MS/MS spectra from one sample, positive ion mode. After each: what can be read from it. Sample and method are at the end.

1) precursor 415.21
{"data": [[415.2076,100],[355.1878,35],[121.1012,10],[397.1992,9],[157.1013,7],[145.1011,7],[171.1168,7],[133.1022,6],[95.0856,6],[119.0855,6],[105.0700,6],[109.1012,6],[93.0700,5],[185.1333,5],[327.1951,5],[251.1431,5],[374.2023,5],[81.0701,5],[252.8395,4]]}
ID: Low-mass fragments fit 171.1168 C13H15+, 157.1013 C12H13+, 145.1011 C11H13+, 121.1012 C9H13+, 119.0855 C9H11+, 109.1012 C8H13+, 105.0700 C8H9+, 95.0856 C7H11+, 93.0700 C7H9+, 81.0701 C6H9+. Elutes at 8.3 min.

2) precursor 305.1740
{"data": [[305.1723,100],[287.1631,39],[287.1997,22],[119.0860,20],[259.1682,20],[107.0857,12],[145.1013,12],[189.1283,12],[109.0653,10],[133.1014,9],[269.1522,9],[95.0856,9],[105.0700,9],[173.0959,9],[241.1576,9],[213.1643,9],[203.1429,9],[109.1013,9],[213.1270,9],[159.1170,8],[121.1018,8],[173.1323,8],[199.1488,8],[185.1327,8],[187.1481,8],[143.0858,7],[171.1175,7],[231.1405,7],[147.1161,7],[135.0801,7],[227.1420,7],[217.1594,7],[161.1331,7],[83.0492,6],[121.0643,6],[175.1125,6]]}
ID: Low-mass fragments fit 173.1323 C13H17+, 171.1175 C13H15+, 159.1170 C12H15+, 145.1013 C11H13+, 143.0858 C11H11+, 135.0801 C9H11O+, 133.1014 C10H13+, 119.0860 C9H11+, 109.1013 C8H13+, 109.0653 C7H9O+, 107.0857 C8H11+, 105.0700 C8H9+, 95.0856 C7H11+, 83.0492 C5H7O+. Elutes at 8.5 min.

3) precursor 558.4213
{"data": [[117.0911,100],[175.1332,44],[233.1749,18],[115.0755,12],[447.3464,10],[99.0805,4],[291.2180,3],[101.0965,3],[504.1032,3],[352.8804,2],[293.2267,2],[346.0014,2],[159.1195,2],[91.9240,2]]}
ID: Low-mass fragments fit 117.0911 C6H13O2+, 115.0755 C6H11O2+. Elutes at 8.4 min.

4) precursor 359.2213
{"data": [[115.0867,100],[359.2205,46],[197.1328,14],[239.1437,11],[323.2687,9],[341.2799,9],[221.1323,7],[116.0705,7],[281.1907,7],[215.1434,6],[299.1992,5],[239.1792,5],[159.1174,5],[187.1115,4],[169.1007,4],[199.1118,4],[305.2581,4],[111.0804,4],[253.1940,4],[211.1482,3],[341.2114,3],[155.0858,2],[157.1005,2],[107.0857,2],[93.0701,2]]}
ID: Low-mass fragments fit 116.0705 C5H10NO2+, 115.0867 C5H11N2O+. Elutes at 8.3 min.

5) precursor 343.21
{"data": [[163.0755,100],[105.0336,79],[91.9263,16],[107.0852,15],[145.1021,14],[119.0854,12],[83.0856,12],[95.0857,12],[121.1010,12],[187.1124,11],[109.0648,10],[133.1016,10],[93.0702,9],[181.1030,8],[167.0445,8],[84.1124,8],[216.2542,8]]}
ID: Low-mass fragments fit 133.1016 C10H13+, 121.1010 C9H13+, 119.0854 C9H11+, 109.0648 C7H9O+, 107.0852 C8H11+, 95.0857 C7H11+, 93.0702 C7H9+, 83.0856 C6H11+. Elutes at 8.4 min.

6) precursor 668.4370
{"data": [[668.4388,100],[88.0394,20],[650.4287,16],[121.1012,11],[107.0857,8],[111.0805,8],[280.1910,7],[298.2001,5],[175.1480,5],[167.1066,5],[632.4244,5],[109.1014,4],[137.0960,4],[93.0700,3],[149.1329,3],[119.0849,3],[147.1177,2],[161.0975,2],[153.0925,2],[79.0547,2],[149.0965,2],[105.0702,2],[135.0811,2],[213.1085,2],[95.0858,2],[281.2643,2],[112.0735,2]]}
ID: Low-mass fragments fit 149.1329 C11H17+, 149.0965 C10H13O+, 137.0960 C9H13O+, 121.1012 C9H13+, 111.0805 C7H11O+, 109.1014 C8H13+, 107.0857 C8H11+, 105.0702 C8H9+, 95.0858 C7H11+, 93.0700 C7H9+, 88.0394 C3H6NO2+, 79.0547 C6H7+. Elutes at 8.2 min.

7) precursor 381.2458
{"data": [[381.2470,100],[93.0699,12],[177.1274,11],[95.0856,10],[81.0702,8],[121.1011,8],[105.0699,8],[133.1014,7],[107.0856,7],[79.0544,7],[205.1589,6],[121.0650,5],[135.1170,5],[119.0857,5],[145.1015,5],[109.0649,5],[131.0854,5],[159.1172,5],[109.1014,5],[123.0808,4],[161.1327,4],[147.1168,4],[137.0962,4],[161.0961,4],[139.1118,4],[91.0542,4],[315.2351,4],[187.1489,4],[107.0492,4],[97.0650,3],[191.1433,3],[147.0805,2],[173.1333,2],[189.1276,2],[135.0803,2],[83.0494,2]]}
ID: Low-mass fragments fit 161.1327 C12H17+, 159.1172 C12H15+, 147.1168 C11H15+, 145.1015 C11H13+, 139.1118 C9H15O+, 137.0962 C9H13O+, 135.1170 C10H15+, 135.0803 C9H11O+, 133.1014 C10H13+, 131.0854 C10H11+, 123.0808 C8H11O+, 121.1011 C9H13+, 121.0650 C8H9O+, 119.0857 C9H11+, 109.1014 C8H13+, 109.0649 C7H9O+, 107.0856 C8H11+, 107.0492 C7H7O+, 105.0699 C8H9+, 97.0650 C6H9O+, 95.0856 C7H11+, 93.0699 C7H9+, 91.0542 C7H7+, 83.0494 C5H7O+, 81.0702 C6H9+, 79.0544 C6H7+. Possible markers: 91.0542 (benzyl or tropylium). Elutes at 8.5 min.

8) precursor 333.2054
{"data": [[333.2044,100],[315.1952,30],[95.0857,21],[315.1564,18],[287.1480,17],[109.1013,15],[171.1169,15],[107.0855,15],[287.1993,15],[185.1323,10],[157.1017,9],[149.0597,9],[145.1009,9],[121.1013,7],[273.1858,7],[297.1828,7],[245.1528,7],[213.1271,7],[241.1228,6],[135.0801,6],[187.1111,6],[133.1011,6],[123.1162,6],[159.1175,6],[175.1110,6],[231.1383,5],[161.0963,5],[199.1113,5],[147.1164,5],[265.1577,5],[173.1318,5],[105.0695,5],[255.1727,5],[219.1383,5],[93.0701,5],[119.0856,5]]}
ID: Low-mass fragments fit 171.1169 C13H15+, 157.1017 C12H13+, 147.1164 C11H15+, 145.1009 C11H13+, 135.0801 C9H11O+, 133.1011 C10H13+, 121.1013 C9H13+, 119.0856 C9H11+, 109.1013 C8H13+, 107.0855 C8H11+, 105.0695 C8H9+, 95.0857 C7H11+, 93.0701 C7H9+. Elutes at 8.5 min.

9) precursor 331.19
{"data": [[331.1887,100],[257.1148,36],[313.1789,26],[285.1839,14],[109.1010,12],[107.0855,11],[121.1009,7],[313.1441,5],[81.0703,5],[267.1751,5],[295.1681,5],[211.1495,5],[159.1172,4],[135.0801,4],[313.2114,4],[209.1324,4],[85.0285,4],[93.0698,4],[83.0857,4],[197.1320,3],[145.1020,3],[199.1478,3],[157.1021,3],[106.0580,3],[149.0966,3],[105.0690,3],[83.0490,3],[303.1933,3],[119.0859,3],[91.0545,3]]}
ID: Low-mass fragments fit 159.1172 C12H15+, 149.0966 C10H13O+, 135.0801 C9H11O+, 121.1009 C9H13+, 119.0859 C9H11+, 109.1010 C8H13+, 107.0855 C8H11+, 93.0698 C7H9+, 91.0545 C7H7+, 85.0285 C4H5O2+, 83.0857 C6H11+, 83.0490 C5H7O+, 81.0703 C6H9+. Elutes at 8.4 min.

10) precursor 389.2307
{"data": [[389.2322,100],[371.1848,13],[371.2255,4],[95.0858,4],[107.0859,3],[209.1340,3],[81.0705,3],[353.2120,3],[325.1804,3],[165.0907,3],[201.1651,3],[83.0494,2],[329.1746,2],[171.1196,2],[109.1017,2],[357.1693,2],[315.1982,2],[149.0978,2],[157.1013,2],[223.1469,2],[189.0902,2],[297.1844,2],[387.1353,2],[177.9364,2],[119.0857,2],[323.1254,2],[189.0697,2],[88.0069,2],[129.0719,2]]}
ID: Low-mass fragments fit 157.1013 C12H13+, 119.0857 C9H11+, 109.1017 C8H13+, 107.0859 C8H11+, 95.0858 C7H11+, 83.0494 C5H7O+, 81.0705 C6H9+. Elutes at 8.3 min.

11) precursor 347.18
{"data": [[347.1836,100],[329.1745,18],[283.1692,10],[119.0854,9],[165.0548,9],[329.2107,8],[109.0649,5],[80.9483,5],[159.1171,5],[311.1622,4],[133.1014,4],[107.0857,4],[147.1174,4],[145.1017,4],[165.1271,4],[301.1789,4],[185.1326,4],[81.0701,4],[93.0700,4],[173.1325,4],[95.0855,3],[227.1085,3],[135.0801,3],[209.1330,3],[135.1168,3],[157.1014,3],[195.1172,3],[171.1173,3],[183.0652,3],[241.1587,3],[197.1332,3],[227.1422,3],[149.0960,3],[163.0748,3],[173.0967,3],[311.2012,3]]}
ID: Low-mass fragments fit 173.1325 C13H17+, 171.1173 C13H15+, 165.1271 C11H17O+, 159.1171 C12H15+, 157.1014 C12H13+, 149.0960 C10H13O+, 147.1174 C11H15+, 145.1017 C11H13+, 135.1168 C10H15+, 135.0801 C9H11O+, 133.1014 C10H13+, 119.0854 C9H11+, 109.0649 C7H9O+, 107.0857 C8H11+, 95.0855 C7H11+, 93.0700 C7H9+, 81.0701 C6H9+. Elutes at 8.4 min.

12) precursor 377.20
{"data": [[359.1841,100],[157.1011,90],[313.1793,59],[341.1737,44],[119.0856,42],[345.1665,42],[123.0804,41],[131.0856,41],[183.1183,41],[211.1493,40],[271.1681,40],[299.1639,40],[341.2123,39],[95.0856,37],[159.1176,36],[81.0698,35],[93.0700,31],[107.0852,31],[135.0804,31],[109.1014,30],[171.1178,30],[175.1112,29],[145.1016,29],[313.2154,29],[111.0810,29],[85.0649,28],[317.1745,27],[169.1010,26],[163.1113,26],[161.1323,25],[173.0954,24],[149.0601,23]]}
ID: Low-mass fragments fit 169.1010 C13H13+, 161.1323 C12H17+, 157.1011 C12H13+, 145.1016 C11H13+, 135.0804 C9H11O+, 131.0856 C10H11+, 123.0804 C8H11O+, 119.0856 C9H11+, 111.0810 C7H11O+, 109.1014 C8H13+, 107.0852 C8H11+, 95.0856 C7H11+, 93.0700 C7H9+, 85.0649 C5H9O+, 81.0698 C6H9+. Elutes at 8.3 min.

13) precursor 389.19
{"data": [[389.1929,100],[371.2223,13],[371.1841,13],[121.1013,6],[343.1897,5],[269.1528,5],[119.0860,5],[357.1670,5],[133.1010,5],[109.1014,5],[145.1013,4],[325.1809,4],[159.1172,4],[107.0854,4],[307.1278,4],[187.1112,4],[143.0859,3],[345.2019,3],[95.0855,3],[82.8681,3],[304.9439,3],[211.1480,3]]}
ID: Low-mass fragments fit 159.1172 C12H15+, 145.1013 C11H13+, 143.0859 C11H11+, 133.1010 C10H13+, 121.1013 C9H13+, 119.0860 C9H11+, 109.1014 C8H13+, 107.0854 C8H11+, 95.0855 C7H11+. Elutes at 8.4 min.

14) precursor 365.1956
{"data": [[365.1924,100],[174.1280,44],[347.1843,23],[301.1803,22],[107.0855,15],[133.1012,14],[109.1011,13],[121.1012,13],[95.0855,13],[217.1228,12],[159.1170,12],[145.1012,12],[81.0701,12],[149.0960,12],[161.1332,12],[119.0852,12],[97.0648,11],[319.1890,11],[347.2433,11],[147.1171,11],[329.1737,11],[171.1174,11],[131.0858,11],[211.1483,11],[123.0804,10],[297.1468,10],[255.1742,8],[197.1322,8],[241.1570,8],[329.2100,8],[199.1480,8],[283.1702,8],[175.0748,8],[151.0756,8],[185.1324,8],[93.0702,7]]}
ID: Low-mass fragments fit 174.1280 C12H16N+, 171.1174 C13H15+, 159.1170 C12H15+, 151.0756 C9H11O2+, 149.0960 C10H13O+, 147.1171 C11H15+, 145.1012 C11H13+, 133.1012 C10H13+, 131.0858 C10H11+, 123.0804 C8H11O+, 121.1012 C9H13+, 119.0852 C9H11+, 109.1011 C8H13+, 107.0855 C8H11+, 97.0648 C6H9O+, 95.0855 C7H11+, 93.0702 C7H9+, 81.0701 C6H9+. Elutes at 8.4 min.

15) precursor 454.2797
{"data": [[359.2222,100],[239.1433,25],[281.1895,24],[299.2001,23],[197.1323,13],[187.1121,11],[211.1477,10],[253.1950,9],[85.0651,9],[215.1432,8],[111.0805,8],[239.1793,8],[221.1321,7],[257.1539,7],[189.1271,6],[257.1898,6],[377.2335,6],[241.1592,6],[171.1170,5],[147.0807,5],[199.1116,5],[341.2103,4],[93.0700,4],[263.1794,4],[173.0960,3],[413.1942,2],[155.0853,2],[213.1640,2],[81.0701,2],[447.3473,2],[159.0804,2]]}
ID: Low-mass fragments fit 111.0805 C7H11O+, 85.0651 C5H9O+. Elutes at 8.3 min.

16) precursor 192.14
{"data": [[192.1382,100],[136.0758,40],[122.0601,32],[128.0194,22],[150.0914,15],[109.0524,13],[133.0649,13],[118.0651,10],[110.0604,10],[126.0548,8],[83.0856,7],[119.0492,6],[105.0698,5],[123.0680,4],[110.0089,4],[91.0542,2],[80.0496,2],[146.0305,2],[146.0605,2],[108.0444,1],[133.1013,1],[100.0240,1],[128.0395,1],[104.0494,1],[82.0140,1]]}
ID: Low-mass fragments fit 150.0914 C9H12NO+, 136.0758 C8H10NO+, 122.0601 C7H8NO+, 118.0651 C8H8N+, 110.0604 C6H8NO+, 105.0698 C8H9+, 91.0542 C7H7+, 83.0856 C6H11+. Possible markers: 136.0758 (tyrosine immonium). Elutes at 8.2 min.

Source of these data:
Source given for the study: environmental samples
Mass spectrometer: Q Exactive
This injection: extract: PPL solid phase extraction; material: coral reef seawater dissolved organic matter; setting: coral reef
Dataset: Coral Reef DOM - HRAMP
Keywords: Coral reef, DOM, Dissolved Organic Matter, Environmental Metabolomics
